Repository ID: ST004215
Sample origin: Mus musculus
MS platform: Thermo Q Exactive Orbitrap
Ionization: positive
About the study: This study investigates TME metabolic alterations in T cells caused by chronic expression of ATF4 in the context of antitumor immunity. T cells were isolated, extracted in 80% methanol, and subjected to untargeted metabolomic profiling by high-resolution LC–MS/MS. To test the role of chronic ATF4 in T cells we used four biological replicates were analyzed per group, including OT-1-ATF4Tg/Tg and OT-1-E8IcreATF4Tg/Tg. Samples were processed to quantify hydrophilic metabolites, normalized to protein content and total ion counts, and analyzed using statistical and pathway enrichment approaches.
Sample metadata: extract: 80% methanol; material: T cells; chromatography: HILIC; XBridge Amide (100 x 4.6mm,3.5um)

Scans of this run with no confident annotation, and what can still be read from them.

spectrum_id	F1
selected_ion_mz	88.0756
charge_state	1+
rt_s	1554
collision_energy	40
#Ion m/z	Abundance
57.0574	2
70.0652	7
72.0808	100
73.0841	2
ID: Ion formula C4H10NO+; adduct and structure open.

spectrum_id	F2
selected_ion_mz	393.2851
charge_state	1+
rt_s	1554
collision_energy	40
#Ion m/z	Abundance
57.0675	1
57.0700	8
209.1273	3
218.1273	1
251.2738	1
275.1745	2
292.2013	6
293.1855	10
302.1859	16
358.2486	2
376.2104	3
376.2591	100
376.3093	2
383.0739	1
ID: Tentatively CC(C)(C)C(=O)Nc1cc(NC(=O)C(C)(C)C)cc(NC(=O)C(C)(C)C)c1 (C21H33N3O3, [M+NH4]+). Confidence 0.64.
Structure candidates for C21H33N3O3 [M+NH4]+, most likely first: CC(C)(C)C(=O)Nc1cc(NC(=O)C(C)(C)C)cc(NC(=O)C(C)(C)C)c1, p=0.64 | N-[3,5-bis(2-methylbutanoylamino)phenyl]-2-methylbutanamide, CCC(C)C(=O)Nc1cc(NC(=O)C(C)CC)cc(NC(=O)C(C)CC)c1, p=0.05 | something else, p=0.31

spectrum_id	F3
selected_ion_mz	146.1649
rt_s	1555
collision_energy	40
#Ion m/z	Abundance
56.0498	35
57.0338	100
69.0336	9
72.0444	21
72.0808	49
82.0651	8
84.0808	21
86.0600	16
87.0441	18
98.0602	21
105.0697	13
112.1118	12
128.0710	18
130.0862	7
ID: Ion formula C7H20N3+; adduct and structure open. The spectrum may be mixed.

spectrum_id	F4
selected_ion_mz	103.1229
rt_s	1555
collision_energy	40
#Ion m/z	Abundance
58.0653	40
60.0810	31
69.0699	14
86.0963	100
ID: [M+H]+ of C5H14N2, probably Cadaverine, NCCCCCN. Confidence 0.73.
Structure candidates for C5H14N2 [M+H]+, most likely first: Cadaverine, NCCCCCN, p=0.73 | something else, p=0.27

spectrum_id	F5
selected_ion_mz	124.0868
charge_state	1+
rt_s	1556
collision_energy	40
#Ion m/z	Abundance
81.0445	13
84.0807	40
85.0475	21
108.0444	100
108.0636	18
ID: Best ion formula, uncertain: C6H10N3+. Some main peaks are unassigned, so the spectrum may be mixed.

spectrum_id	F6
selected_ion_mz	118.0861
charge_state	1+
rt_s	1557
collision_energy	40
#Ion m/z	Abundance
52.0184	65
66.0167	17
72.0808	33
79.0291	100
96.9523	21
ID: Ion formula C5H12NO2+; adduct and structure open. Some main peaks are unassigned, so the spectrum may be mixed.

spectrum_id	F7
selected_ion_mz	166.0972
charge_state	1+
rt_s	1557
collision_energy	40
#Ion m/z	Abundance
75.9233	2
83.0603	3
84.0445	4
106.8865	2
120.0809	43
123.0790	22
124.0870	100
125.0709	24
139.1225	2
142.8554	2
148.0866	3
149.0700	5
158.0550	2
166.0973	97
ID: Likely formula C8H11N3O ([M+H]+, ion C8H12N3O+). Confidence 0.84. The spectrum may be mixed.

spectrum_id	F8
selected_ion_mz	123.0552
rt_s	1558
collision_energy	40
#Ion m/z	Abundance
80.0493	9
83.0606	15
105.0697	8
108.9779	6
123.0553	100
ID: Likely formula C6H6N2O ([M+H]+, ion C6H7N2O+). Confidence 0.81. The spectrum may be mixed.
Structure candidates for C6H6N2O [M+H]+, most likely first: Nicotinamide, NC(=O)c1cccnc1, p=0.48 | 5H-imidazo[2,1-b][1,3]oxazine, C1=COc2nccn2C1, p=0.21 | Isonicotinamide, NC(=O)c1ccncc1, p=0.11 | something else, p=0.20
